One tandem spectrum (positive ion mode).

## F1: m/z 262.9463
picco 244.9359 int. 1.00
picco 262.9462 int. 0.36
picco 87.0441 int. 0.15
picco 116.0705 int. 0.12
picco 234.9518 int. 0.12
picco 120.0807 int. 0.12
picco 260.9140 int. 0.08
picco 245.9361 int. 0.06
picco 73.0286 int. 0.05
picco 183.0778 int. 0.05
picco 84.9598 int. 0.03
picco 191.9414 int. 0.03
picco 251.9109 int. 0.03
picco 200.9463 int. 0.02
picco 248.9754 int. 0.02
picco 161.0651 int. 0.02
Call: Likely inorganic or metal-containing ion. Retention time: 1.8 min.

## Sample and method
Sample origin: Homo sapiens
Mass spectrometer: Q Exactive
Study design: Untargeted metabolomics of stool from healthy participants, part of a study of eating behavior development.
Sample metadata: material: stool; extract: ethanol-water (9:1); method: C18 RP-UHPLC, Q Exactive, positive mode; clinical group: healthy
Project: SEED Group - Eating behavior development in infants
